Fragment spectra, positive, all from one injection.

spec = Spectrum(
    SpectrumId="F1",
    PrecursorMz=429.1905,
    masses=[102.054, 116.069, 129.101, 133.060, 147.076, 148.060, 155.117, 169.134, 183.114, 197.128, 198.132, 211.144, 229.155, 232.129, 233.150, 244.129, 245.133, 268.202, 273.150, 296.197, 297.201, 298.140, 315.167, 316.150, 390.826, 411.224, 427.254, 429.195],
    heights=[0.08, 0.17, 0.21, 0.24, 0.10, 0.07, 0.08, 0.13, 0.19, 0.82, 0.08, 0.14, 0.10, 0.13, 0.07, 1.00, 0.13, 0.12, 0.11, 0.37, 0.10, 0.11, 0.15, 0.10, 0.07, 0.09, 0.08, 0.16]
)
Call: Small ions: 116.069 C5H10NO2+, 102.054 C4H8NO2+. It comes off at 221 s.

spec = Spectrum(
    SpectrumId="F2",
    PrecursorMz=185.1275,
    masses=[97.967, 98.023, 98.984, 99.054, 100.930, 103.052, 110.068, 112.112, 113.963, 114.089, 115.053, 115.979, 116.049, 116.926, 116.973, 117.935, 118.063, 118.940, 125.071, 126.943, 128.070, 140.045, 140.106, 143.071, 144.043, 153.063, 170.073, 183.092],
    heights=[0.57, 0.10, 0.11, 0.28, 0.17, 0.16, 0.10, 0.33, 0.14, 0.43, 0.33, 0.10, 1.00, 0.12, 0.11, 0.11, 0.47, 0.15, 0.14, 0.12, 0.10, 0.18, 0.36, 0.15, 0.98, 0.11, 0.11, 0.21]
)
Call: Best ion formula, uncertain: C9H17N2O2+. A better scan would help confirm this. Some main peaks are unassigned, so the spectrum may be mixed. It comes off at 228 s.

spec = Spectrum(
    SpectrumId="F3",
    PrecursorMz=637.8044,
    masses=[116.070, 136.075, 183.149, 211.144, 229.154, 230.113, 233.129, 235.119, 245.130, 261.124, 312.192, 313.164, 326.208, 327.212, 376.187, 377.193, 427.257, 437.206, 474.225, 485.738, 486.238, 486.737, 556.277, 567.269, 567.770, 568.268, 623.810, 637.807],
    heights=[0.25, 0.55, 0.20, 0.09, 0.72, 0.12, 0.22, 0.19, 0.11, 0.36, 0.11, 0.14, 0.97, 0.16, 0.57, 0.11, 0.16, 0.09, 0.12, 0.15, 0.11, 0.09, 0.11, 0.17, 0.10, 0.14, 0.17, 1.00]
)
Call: Small ions: 116.070 C5H10NO2+. It comes off at 375 s.

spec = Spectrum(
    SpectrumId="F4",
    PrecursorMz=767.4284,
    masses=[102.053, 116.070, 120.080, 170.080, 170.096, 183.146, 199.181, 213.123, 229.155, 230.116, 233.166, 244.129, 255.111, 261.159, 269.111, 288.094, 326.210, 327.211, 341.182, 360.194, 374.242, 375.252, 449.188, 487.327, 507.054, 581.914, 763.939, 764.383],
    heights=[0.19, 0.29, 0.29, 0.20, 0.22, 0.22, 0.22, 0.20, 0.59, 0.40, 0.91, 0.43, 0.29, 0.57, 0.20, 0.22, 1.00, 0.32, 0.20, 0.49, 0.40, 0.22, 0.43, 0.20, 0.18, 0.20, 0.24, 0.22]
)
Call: Small ions: 116.070 C5H10NO2+, 102.053 C4H8NO2+. It comes off at 401 s.

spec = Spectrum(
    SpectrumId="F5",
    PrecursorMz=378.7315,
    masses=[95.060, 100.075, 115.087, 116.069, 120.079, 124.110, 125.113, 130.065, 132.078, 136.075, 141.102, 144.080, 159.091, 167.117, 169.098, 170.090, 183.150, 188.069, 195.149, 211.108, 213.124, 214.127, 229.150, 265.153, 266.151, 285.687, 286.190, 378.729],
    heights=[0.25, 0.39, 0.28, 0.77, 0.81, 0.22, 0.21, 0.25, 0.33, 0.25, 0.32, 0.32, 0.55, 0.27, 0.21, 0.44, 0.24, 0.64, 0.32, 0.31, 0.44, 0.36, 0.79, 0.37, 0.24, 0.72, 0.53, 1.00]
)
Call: Small ions: 116.069 C5H10NO2+, 115.087 C5H11N2O+. It comes off at 351 s.

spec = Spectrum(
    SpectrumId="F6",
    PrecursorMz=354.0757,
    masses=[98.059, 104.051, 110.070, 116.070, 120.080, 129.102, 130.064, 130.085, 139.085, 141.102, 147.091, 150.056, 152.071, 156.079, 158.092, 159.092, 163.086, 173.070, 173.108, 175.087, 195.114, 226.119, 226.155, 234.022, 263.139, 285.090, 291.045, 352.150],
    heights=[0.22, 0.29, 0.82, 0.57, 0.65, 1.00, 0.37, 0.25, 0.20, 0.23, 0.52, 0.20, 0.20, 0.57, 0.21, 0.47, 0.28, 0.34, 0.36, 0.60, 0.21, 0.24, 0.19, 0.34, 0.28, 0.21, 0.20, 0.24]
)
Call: Ranked ion formulas (unconfirmed): C11H20N3O6S2+ (score 0.45, explains 92%); C14H16N3O6S+ (score 0.17, explains 87%). Small ions: 116.070 C5H10NO2+. It comes off at 251 s.

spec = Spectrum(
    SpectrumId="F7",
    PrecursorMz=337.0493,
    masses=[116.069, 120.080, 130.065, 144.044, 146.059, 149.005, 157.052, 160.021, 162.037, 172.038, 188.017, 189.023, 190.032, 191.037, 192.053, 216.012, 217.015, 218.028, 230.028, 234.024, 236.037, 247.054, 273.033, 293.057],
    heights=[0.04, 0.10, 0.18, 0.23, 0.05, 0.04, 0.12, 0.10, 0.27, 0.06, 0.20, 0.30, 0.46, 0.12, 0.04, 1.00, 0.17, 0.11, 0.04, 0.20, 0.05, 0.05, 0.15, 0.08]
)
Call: Ranked ion formulas (unconfirmed): C14H14ClN4O2S+ (score 0.16, explains 100%); C10H13N2O11+ (score 0.16, explains 96%). Mass differences fit CH2O2 + H2O to 273.033. It comes off at 370 s.

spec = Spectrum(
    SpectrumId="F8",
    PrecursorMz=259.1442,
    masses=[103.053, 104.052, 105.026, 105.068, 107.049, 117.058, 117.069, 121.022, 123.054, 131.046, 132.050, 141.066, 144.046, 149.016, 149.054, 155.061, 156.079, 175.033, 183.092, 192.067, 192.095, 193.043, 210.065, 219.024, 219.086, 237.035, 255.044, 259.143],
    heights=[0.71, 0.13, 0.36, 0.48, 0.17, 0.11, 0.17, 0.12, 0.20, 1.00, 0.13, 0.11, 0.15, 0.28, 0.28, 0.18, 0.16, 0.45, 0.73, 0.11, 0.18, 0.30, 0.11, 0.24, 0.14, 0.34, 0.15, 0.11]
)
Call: Best ion formula, uncertain: C15H19N2O2+. A better scan would help confirm this. Some main peaks are unassigned, so the spectrum may be mixed. It comes off at 373 s.

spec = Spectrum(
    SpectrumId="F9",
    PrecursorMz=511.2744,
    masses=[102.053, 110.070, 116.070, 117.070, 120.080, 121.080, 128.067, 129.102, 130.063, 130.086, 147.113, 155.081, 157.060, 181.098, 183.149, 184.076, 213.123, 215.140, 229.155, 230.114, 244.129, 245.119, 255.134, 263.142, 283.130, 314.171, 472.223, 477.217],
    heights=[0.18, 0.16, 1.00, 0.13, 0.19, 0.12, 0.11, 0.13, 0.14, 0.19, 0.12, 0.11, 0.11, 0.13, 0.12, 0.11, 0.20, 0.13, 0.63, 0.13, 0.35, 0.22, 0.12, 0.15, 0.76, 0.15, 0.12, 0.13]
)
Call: Small ions: 116.070 C5H10NO2+, 102.053 C4H8NO2+. It comes off at 368 s.

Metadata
Organism: Photorhabdus or Xenorhabdus
Acquired on: impact
Study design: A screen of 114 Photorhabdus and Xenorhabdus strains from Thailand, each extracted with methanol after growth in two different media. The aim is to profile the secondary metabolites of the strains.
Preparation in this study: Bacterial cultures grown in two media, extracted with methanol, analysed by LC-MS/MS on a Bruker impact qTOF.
Sample metadata: extract: methanol; method: Bruker impact qTOF LC-MS/MS; material: bacterial culture extract
Study: PhotoXeno Thai screen
Keywords: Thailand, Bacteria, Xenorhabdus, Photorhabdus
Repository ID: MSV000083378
